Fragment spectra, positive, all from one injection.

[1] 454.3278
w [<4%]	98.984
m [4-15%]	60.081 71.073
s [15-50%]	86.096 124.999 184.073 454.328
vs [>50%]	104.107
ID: Probably LPC O-14:0, C22H48NO6P, as [M+H]+. (p = 0.81). RT 2.8 min.
Peak formulas, by exact mass: m/z 454.328 C22H49NO6P+ precursor; m/z 184.073 C5H15NO4P+; m/z 124.999 C2H6O4P+; m/z 104.107 C5H14NO+; m/z 86.096 C5H12N+; m/z 60.081 C3H10N+

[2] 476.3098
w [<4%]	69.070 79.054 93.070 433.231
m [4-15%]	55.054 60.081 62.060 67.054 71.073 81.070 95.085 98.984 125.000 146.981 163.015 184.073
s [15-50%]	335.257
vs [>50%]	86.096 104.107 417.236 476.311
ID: A weak lead: LPC O-14:0, C22H48NO6P, [M+Na]+. (p = 0.68). RT 2.8 min.
Peak formulas, by exact mass: m/z 476.311 C22H48NNaO6P+ precursor; m/z 417.236 C19H39NaO6P+; m/z 335.257 C21H35O3+; m/z 146.981 C2H5NaO4P+; m/z 104.107 C5H14NO+; m/z 95.085 C7H11+; m/z 86.096 C5H12N+; m/z 81.070 C6H9+; m/z 67.054 C5H7+; m/z 62.060 C2H8NO+; m/z 60.081 C3H10N+; m/z 55.054 C4H7+

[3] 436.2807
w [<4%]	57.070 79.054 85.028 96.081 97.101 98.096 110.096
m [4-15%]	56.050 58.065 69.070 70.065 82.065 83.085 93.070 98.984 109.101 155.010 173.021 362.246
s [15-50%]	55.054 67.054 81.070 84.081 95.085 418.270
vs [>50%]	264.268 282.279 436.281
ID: Ion formula probably C21H43NO6P+. (p = 0.85). RT 2.9 min.
Peak formulas, by exact mass: m/z 436.281 C21H43NO6P+ precursor; m/z 418.270 C21H41NO5P+; m/z 362.246 C18H37NO4P+; m/z 282.279 C18H36NO+; m/z 264.268 C18H34N+; m/z 173.021 C3H10O6P+; m/z 155.010 C3H8O5P+; m/z 109.101 C8H13+; m/z 98.984 H4O4P+; m/z 96.081 C6H10N+; m/z 95.085 C7H11+; m/z 93.070 C7H9+; m/z 84.081 C5H10N+; m/z 83.085 C6H11+; m/z 82.065 C5H8N+; m/z 81.070 C6H9+; m/z 79.054 C6H7+; m/z 70.065 C4H8N+; m/z 69.070 C5H9+; m/z 67.054 C5H7+; m/z 58.065 C3H8N+; m/z 56.050 C3H6N+; m/z 55.054 C4H7+

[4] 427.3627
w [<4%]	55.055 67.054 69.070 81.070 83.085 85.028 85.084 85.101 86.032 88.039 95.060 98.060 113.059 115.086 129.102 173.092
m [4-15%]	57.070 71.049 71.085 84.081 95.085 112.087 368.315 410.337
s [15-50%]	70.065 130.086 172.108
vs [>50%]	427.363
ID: [M+H]+ of C23H46N4O3; probably CCCCCCCCCCCCCCCC(=O)NC(CCCN=C(N)N)C(=O)OC or a near isomer. Class: Carboxylic acids and derivatives. (p = 0.73). RT 2.9 min.
Peak formulas, by exact mass: m/z 427.363 C23H47N4O3+ precursor; m/z 410.337 C23H44N3O3+; m/z 368.315 C22H42NO3+; m/z 173.092 C7H13N2O3+; m/z 172.108 C7H14N3O2+; m/z 130.086 C6H12NO2+; m/z 129.102 C6H13N2O+; m/z 115.086 C5H11N2O+; m/z 113.059 C6H9O2+; m/z 112.087 C5H10N3+; m/z 98.060 C5H8NO+; m/z 95.085 C7H11+; m/z 95.060 C5H7N2+; m/z 88.039 C3H6NO2+; m/z 85.101 C6H13+; m/z 85.028 C4H5O2+; m/z 84.081 C5H10N+; m/z 83.085 C6H11+; m/z 81.070 C6H9+; m/z 71.085 C5H11+; m/z 71.049 C4H7O+; m/z 70.065 C4H8N+; m/z 69.070 C5H9+; m/z 67.054 C5H7+; m/z 57.070 C4H9+; m/z 55.055 C4H7+
Chance of each structure for C23H46N4O3 [M+H]+: CCCCCCCCCCCCCCCC(=O)NC(CCCN=C(N)N)C(=O)OC, p=0.73; not listed, p=0.27

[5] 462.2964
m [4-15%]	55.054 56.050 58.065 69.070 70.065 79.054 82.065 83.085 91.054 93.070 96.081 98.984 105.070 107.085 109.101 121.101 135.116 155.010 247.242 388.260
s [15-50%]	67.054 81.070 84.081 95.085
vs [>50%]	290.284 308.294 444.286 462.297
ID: Probably LPE O-18:3, C23H44NO6P, as [M+H]+. (p = 0.85). RT 2.9 min.
Peak formulas, by exact mass: m/z 462.297 C23H45NO6P+ precursor; m/z 444.286 C23H43NO5P+; m/z 388.260 C20H39NO4P+; m/z 308.294 C20H38NO+; m/z 290.284 C20H36N+; m/z 247.242 C18H31+; m/z 155.010 C3H8O5P+; m/z 135.116 C10H15+; m/z 121.101 C9H13+; m/z 109.101 C8H13+; m/z 107.085 C8H11+; m/z 105.070 C8H9+; m/z 98.984 H4O4P+; m/z 96.081 C6H10N+; m/z 95.085 C7H11+; m/z 93.070 C7H9+; m/z 91.054 C7H7+; m/z 84.081 C5H10N+; m/z 83.085 C6H11+; m/z 82.065 C5H8N+; m/z 81.070 C6H9+; m/z 79.054 C6H7+; m/z 70.065 C4H8N+; m/z 69.070 C5H9+; m/z 67.054 C5H7+; m/z 58.065 C3H8N+; m/z 56.050 C3H6N+; m/z 55.054 C4H7+

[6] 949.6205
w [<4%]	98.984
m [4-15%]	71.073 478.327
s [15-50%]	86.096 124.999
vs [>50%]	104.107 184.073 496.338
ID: By mass alone: 104.107 C5H14NO+, 86.096 C5H12N+. Often a marker: 104.107 (choline); isomers are possible. No confident formula. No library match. RT 2.9 min.

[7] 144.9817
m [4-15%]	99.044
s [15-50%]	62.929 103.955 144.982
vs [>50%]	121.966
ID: Reads as inorganic or metal-containing ion. (p = 0.80). RT 2.9 min.

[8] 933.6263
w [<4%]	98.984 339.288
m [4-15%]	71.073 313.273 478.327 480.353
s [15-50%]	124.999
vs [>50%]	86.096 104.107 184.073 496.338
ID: By mass alone: 104.107 C5H14NO+, 86.096 C5H12N+. Often a marker: 104.107 (choline); isomers are possible. No confident formula. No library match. RT 2.9 min.

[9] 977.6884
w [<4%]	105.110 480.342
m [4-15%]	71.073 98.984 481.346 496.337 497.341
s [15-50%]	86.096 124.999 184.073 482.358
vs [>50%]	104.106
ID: By mass alone: 104.106 C5H14NO+, 86.096 C5H12N+. Often a marker: 104.106 (choline); isomers are possible. No confident formula. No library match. RT 3.0 min.

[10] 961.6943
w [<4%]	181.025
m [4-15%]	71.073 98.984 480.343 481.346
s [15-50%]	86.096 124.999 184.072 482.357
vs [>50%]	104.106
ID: By mass alone: 104.106 C5H14NO+, 86.096 C5H12N+. Often a marker: 104.106 (choline); isomers are possible. No confident formula. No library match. RT 3.0 min.

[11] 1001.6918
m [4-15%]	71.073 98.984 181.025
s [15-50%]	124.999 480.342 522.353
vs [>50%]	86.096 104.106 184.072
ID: By mass alone: 104.106 C5H14NO+, 86.096 C5H12N+. Often a marker: 104.106 (choline); isomers are possible. No confident formula. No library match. RT 3.0 min.

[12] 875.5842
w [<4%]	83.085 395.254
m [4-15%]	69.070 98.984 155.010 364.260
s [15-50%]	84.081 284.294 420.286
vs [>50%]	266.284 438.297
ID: Ion formula probably C42H89N2O12P2+. (p = 0.58). RT 3.0 min.
Peak formulas, by exact mass: m/z 438.297 C21H45NO6P+; m/z 420.286 C21H43NO5P+; m/z 364.260 C18H39NO4P+; m/z 284.294 C18H38NO+; m/z 266.284 C18H36N+; m/z 155.010 C3H8O5P+; m/z 98.984 H4O4P+; m/z 84.081 C5H10N+; m/z 69.070 C5H9+

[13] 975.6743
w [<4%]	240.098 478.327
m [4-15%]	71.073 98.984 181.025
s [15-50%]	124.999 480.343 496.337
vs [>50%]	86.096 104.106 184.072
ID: By mass alone: 104.106 C5H14NO+, 86.096 C5H12N+. Often a marker: 104.106 (choline); isomers are possible. No confident formula. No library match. RT 3.0 min.

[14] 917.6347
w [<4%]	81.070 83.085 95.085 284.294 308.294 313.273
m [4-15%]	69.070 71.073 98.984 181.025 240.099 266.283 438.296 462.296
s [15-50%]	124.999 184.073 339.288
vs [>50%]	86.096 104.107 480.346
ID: By mass alone: 104.107 C5H14NO+, 86.096 C5H12N+, 69.070 C5H9+. Often a marker: 104.107 (choline); isomers are possible. No confident formula. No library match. RT 3.0 min.

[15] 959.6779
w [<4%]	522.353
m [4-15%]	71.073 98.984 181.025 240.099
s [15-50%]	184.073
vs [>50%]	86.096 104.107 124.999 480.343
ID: Ion formula probably C48H101N2O12P2+. (p = 0.69). RT 3.0 min.
Peak formulas, by exact mass: m/z 480.343 C24H51NO6P+; m/z 240.099 C8H19NO5P+; m/z 184.073 C5H15NO4P+; m/z 181.025 C5H10O5P+; m/z 124.999 C2H6O4P+; m/z 104.107 C5H14NO+; m/z 98.984 H4O4P+; m/z 86.096 C5H12N+

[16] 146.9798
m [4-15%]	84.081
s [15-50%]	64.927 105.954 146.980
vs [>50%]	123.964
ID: Reads as inorganic or metal-containing ion. A better scan would help confirm this. (p = 0.78). RT 3.0 min.

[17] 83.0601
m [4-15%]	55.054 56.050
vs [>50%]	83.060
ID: Ion C4H7N2+, likely [M+H]+ of C4H6N2; structure open. RT 3.0 min.

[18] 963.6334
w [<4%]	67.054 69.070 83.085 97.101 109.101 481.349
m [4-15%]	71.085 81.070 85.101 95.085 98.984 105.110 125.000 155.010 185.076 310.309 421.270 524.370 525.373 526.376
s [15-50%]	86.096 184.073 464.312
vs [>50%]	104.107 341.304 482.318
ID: Ion formula probably C46H97N2O14P2+. (p = 0.87). RT 3.0 min.
Peak formulas, by exact mass: m/z 464.312 C23H47NO6P+; m/z 341.304 C21H41O3+; m/z 310.309 C20H40NO+; m/z 184.073 C5H15NO4P+; m/z 155.010 C3H8O5P+; m/z 125.000 C2H6O4P+; m/z 104.107 C5H14NO+; m/z 98.984 H4O4P+; m/z 95.085 C7H11+; m/z 86.096 C5H12N+; m/z 85.101 C6H13+; m/z 81.070 C6H9+; m/z 71.085 C5H11+

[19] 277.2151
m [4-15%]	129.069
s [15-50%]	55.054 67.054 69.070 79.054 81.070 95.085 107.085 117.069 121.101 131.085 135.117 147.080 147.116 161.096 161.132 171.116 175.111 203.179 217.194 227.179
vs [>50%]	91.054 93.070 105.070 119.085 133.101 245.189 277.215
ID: Ion formula C18H29O2+; adduct and structure open. A better scan would help confirm this. (p = 0.92). RT 3.0 min.
Peak formulas, by exact mass: m/z 277.215 C18H29O2+ precursor; m/z 245.189 C17H25O+; m/z 227.179 C17H23+; m/z 217.194 C16H25+; m/z 203.179 C15H23+; m/z 175.111 C12H15O+; m/z 161.132 C12H17+; m/z 161.096 C11H13O+; m/z 147.116 C11H15+; m/z 147.080 C10H11O+; m/z 135.117 C10H15+; m/z 133.101 C10H13+; m/z 131.085 C10H11+; m/z 129.069 C10H9+; m/z 121.101 C9H13+; m/z 119.085 C9H11+; m/z 117.069 C9H9+; m/z 107.085 C8H11+; m/z 105.070 C8H9+; m/z 95.085 C7H11+; m/z 93.070 C7H9+; m/z 91.054 C7H7+; m/z 81.070 C6H9+; m/z 79.054 C6H7+; m/z 69.070 C5H9+; m/z 67.054 C5H7+; m/z 55.054 C4H7+

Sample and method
Sample origin: Mus musculus
Mass spectrometer: Q Exactive
Time: 89 days
Health: uninfected
Method: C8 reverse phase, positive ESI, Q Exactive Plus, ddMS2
Stomach position: middle
Material: stomach tissue
Title: Mice GIMap Stomach Positive
Accession: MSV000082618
